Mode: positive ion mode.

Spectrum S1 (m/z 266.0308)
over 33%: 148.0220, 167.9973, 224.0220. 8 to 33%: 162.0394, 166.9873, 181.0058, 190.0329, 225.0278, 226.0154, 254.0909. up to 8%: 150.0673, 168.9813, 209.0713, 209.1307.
Ranked ion formulas (unconfirmed): C6H13NNaO7S+ 0.08. Neutral losses: C2H2O to 224.0220. Retention time: 5.7 min.

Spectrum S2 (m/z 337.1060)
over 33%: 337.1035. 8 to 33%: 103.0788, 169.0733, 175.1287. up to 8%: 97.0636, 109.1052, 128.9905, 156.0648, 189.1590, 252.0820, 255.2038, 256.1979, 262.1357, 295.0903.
Ion formula probably C18H18NaO5+. A better scan would help confirm this. Retention time: 5.6 min.

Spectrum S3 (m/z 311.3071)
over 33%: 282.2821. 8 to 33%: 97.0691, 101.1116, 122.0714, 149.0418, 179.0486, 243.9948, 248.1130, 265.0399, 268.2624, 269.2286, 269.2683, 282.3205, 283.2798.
Ion formula probably C19H39N2O+. A better scan would help confirm this. Some main peaks are unassigned, so the spectrum may be mixed. Retention time: 5.7 min.

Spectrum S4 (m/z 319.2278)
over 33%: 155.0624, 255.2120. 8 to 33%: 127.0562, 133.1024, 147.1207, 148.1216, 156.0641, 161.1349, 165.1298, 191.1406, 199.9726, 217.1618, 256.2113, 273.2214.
Ion formula probably C20H31O3+. Some main peaks are unassigned, so the spectrum may be mixed. Retention time: 6.1 min.

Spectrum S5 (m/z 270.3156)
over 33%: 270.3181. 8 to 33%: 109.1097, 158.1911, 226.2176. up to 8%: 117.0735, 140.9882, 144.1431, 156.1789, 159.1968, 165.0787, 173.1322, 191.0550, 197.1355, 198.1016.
Ion formula probably C18H40N+. Retention time: 5.8 min.

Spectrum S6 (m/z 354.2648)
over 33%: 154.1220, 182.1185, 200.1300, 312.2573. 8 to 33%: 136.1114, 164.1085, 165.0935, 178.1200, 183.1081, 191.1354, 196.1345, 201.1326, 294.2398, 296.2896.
Ion formula probably C20H36NO4+. Retention time: 6.2 min.

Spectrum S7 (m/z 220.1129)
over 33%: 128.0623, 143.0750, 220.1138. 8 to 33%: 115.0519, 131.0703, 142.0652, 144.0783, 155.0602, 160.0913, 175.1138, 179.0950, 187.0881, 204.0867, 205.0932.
Ion formula C16H14N+; adduct and structure open. A better scan would help confirm this. Some main peaks are unassigned, so the spectrum may be mixed. Retention time: 6.2 min.

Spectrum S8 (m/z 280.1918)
over 33%: 224.1295, 280.1945. 8 to 33%: 195.0895, 225.1366. up to 8%: 110.0632, 113.0044, 121.0917, 137.0951, 150.1047, 152.1085, 178.1239, 182.1224, 196.0934, 209.1107.
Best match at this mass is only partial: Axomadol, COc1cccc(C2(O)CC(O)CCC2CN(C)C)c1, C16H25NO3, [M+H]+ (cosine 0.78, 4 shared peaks). Ranked ion formulas (unconfirmed): C16H26NO3+ 0.43. Neutral losses: C4H8 to 224.1295. Retention time: 6.0 min.

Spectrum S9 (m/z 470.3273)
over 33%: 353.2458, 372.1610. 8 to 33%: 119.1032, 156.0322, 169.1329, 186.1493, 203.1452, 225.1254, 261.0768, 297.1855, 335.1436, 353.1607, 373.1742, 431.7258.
Ion formula probably C29H44NO4+. (p = 0.57). Retention time: 5.7 min.
Annotated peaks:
  353.2458 C24H33O2+
  297.1855 C20H25O2+
  186.1493 C10H20NO2+

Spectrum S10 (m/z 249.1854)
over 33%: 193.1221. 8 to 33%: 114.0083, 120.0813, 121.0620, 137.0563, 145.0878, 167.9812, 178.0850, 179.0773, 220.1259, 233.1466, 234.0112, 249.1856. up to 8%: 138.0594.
Neutral losses: C4H8 to 193.1221. Retention time: 6.1 min.

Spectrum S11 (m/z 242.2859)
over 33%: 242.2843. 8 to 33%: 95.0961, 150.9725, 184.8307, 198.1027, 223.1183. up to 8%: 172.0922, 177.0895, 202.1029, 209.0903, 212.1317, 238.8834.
Ion formula probably C16H36N+. A better scan would help confirm this. Retention time: 5.9 min.

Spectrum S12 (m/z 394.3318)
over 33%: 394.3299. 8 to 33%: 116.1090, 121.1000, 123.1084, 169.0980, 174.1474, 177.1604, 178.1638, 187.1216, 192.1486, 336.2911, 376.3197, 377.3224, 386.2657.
Ion formula C24H44NO3+; adduct and structure open. Retention time: 5.6 min.

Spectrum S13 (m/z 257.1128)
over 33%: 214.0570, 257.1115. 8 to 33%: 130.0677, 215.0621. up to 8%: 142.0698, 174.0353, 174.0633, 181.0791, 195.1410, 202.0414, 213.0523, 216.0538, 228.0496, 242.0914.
Ranked ion formulas (unconfirmed): C11H17N2O5+ 0.15. Retention time: 5.6 min.

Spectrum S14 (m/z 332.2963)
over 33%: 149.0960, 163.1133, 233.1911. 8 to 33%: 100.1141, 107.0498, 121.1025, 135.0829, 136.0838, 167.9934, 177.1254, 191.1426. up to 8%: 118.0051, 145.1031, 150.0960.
Ion formula probably C22H38NO+. A better scan would help confirm this. (p = 0.85). Retention time: 5.5 min.
Annotated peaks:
  233.1911 C16H25O+
  191.1426 C13H19O+
  149.0960 C10H13O+
  121.1025 C9H13+
  107.0498 C7H7O+

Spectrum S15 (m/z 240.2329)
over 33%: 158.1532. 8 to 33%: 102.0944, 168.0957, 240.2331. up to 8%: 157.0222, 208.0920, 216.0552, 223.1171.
Ion formula probably C15H30NO+. (p = 0.56). Retention time: 6.2 min.
Annotated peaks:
  240.2331 precursor
  158.1532 C9H20NO+

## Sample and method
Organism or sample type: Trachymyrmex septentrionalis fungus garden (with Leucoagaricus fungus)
Mass spectrometer: maXis
Health: healthy
Setting: North Carolina (colony collection site)
Extract: dichloromethane-methanol 2:1
Material: fungus garden
Method: UPLC C18 reversed phase, maXis Q-TOF, ESI positive
Latitude and longitude as deposited: 34.68 N, 78.60 W
Project: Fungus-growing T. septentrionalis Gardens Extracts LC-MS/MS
